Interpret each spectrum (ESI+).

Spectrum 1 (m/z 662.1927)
(137.023 100.00) C7H5O3+ / (299.076 18.24) C13H15O8+ / (155.034 18.05) C7H7O4+ /
(281.065 11.74) C13H13O7+ / (167.034 6.96) C8H7O4+ / (145.049 6.24) C6H9O4+ /
(465.101 3.71) / (85.029 3.36) / (127.039 3.22) /
(97.029 2.70) / (139.039 2.65) / (336.265 2.44) /
(303.048 2.11)
Interpretation: C27H36NO18+; most likely C27H32O18 as [M+NH4]+. No structure assigned. (p = 0.88). RT 220 s.

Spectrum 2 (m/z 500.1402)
(320.132 100.00) / (155.034 56.54) C7H7O4+ / (319.128 43.97) C13H21NO8+• /
(167.034 42.90) C8H7O4+ / (137.023 28.03) C7H5O3+ / (302.121 27.98) /
(284.111 13.78) / (301.118 9.33) / (283.108 6.12) /
(482.185 5.96) / (152.070 5.76) C8H10NO2+ / (166.050 5.29) C8H8NO3+ /
(272.111 4.99) / (126.091 4.83) / (336.239 4.27) /
(139.039 3.80) / (290.120 3.74) / (336.202 3.07) /
(153.074 2.96) / (127.095 2.80) / (195.049 2.63) /
(194.045 2.59) / (368.036 2.23) / (289.116 2.20) /
(85.014 2.08)
Interpretation: Best ion formula, uncertain: C21H26NO13+. Another ion of the same compound would help confirm this. (p = 0.64). RT 233 s.

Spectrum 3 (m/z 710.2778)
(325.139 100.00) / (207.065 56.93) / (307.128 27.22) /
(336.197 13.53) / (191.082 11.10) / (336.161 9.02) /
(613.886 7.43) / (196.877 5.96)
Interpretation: Ranked ion formulas (unconfirmed): C32H44N3O15+ (86% of fragment height). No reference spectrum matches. RT 265 s.

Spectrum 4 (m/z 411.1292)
(249.076 100.00) C13H13O5+ / (151.039 11.41) C8H7O3+ / (336.167 3.06) /
(336.202 2.75) / (359.189 2.05)
Interpretation: Best ion formula, uncertain: C19H23O10+. (p = 0.67). RT 271 s.
Chance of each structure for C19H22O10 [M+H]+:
- aloenin, COc1cc(-c2c(C)cc(O)cc2OC2OC(CO)C(O)C(O)C2O)oc(=O)c1, p=0.23
- other, p=0.77

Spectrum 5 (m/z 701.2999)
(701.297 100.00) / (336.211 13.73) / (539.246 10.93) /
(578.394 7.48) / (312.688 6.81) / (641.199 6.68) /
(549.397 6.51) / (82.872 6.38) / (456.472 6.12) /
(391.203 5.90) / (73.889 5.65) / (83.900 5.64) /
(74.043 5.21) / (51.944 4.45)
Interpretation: Ion formula C31H50NaO16+; adduct and structure open. Another ion of the same compound would help confirm this. RT 287 s.

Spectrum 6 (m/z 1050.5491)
(211.169 100.00) C13H23O2+ / (193.159 45.85) C13H21O+ / (135.117 24.43) C10H15+ /
(175.148 20.51) C13H19+ / (307.102 14.04) C12H19O9+ / (109.101 10.90) C8H13+ /
(119.085 9.00) C9H11+ / (163.060 5.88) C6H11O5+ / (205.071 5.75) C8H13O6+ /
(517.264 5.65) C25H41O11+ / (127.039 5.62) C6H7O3+ / (336.249 4.97) /
(145.049 4.94) C6H9O4+ / (289.092 4.21) C12H17O8+ / (95.086 4.02) C7H11+ /
(133.102 3.61) / (107.086 3.18) / (562.044 2.97) /
(123.081 2.92) / (908.407 2.91) / (82.874 2.91) /
(963.700 2.87) / (121.101 2.86) / (631.170 2.72) /
(103.039 2.64) / (226.065 2.60)
Interpretation: Best ion formula, uncertain: C50H84NO22+. (p = 0.58). RT 314 s.

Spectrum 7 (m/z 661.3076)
(127.039 100.00) C6H7O3+ / (135.117 72.36) C10H15+ / (211.169 67.53) C13H23O2+ /
(193.159 56.35) C13H21O+ / (145.050 50.54) C6H9O4+ / (109.102 35.64) C8H13+ /
(175.148 35.64) C13H19+ / (85.029 25.02) C4H5O2+ / (103.039 25.00) C4H7O3+ /
(119.086 23.80) C9H11+ / (109.029 23.61) C6H5O2+ / (271.081 17.25) C12H15O7+ /
(205.070 14.05) C8H13O6+ / (97.029 13.78) C5H5O2+ / (336.299 13.51) /
(187.060 13.16) C8H11O5+ / (289.092 13.12) C12H17O8+ / (247.080 9.21) /
(83.050 8.10) C5H7O+ / (433.134 7.98) C18H25O12+ / (615.138 7.60) /
(163.060 7.42) C6H11O5+ / (149.132 7.35) C11H17+ / (99.044 7.11) C5H7O2+ /
(425.485 7.03) / (485.910 6.75) / (137.095 6.42) /
(307.100 6.35) / (139.838 6.27) / (170.132 6.23) /
(261.937 6.10) / (121.101 6.05) C9H13+ / (229.069 5.80) /
(562.753 5.63) / (91.999 5.61) / (63.058 5.06)
Interpretation: C31H49O15+; most likely C31H48O15 as [M+H]+. No structure assigned. (p = 0.78). RT 329 s.

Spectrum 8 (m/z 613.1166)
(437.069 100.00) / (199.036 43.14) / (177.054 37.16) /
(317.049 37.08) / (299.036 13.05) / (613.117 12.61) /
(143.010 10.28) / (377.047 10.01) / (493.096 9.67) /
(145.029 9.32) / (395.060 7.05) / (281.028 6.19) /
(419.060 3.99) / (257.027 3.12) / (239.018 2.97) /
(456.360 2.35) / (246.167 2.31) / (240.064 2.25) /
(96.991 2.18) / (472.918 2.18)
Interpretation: Ranked ion formulas (unconfirmed): C27H26NaO15+ (85% of fragment height). The first would be C27H26O15 as [M+Na]+. Assuming C27H26NaO15+: peaks explained: 493.096 C20H22NaO13+, 437.069 C17H18NaO12+, 317.049 C10H14NaO10+, 199.036 C10H8NaO3+, 177.054 C10H9O3+, 145.029 C9H5O2+, 143.010 C7H4NaO2+. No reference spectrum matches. RT 356 s.

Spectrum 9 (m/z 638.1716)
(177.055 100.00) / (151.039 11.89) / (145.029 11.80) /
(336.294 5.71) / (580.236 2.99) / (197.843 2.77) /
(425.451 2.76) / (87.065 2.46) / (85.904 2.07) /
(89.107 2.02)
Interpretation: Ranked ion formulas (unconfirmed): C28H32NO16+ (59% of fragment height). Assuming C28H32NO16+: main product ions: 177.055 C10H9O3+, 151.039 C8H7O3+, 145.029 C9H5O2+. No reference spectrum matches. RT 360 s.

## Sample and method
Sample origin: Neoregelia carolinae
Acquired on: Orbitrap Fusion
Material: leaf
Setting: botanical garden, adult live plants
Data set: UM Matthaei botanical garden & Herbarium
